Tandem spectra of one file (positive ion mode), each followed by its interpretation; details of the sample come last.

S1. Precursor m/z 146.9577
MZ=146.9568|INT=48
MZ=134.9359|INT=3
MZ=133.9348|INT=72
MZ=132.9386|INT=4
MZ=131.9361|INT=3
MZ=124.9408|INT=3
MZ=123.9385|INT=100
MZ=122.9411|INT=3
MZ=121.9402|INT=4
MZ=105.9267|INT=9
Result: Reads as inorganic or metal-containing ion. It comes off at 629 s.

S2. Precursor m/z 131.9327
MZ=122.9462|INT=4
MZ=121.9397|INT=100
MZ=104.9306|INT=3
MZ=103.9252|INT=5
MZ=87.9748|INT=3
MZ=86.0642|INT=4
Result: Reads as inorganic or metal-containing ion. It comes off at 614 s.

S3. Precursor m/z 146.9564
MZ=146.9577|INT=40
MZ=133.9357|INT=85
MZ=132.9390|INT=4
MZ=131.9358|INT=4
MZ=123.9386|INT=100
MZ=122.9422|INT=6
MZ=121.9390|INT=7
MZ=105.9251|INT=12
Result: Reads as inorganic or metal-containing ion. It comes off at 617 s.

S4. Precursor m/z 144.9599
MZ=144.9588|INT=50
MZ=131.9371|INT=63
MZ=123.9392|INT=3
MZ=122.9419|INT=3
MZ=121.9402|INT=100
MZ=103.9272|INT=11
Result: Reads as inorganic or metal-containing ion. It comes off at 617 s.

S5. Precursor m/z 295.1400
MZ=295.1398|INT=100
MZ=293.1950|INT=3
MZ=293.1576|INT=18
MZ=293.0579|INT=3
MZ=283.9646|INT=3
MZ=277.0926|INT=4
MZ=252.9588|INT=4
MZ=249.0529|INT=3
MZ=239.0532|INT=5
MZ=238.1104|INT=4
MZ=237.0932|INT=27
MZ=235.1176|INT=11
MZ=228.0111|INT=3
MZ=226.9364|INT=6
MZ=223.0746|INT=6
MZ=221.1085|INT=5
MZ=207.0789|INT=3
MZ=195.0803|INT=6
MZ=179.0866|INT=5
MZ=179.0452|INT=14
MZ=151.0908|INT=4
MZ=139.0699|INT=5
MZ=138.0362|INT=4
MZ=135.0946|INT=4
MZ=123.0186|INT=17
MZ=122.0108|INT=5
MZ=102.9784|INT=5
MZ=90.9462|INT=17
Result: Precursor loses C2H4O2 to 235.1176. It comes off at 627 s.

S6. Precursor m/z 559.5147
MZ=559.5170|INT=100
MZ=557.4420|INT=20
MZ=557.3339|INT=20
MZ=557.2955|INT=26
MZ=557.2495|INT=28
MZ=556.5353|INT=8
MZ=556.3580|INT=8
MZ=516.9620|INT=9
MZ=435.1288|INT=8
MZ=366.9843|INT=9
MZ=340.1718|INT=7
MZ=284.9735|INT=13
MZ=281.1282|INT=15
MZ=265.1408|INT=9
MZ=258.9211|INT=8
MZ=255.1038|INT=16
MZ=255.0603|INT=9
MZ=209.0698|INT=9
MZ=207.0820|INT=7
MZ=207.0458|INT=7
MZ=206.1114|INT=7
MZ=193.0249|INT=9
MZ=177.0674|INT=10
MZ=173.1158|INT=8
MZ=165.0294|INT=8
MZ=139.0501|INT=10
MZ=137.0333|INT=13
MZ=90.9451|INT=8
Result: Not annotated. It comes off at 622 s.

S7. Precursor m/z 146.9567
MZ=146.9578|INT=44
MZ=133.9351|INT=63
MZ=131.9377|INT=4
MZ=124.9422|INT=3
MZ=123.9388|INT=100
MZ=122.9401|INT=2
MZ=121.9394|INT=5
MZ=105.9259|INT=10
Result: Reads as inorganic or metal-containing ion. It comes off at 611 s.

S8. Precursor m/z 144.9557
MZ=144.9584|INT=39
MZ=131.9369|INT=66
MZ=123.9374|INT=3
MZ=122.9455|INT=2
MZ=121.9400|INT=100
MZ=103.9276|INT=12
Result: Reads as inorganic or metal-containing ion. It comes off at 614 s.

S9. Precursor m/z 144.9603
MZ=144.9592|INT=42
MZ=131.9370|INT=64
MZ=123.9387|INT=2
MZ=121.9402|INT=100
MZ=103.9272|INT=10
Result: Reads as inorganic or metal-containing ion. It comes off at 612 s.

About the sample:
MS platform: maXis
Run type: blank
Dataset: 20200205 FecalKit LCMS Evaluation
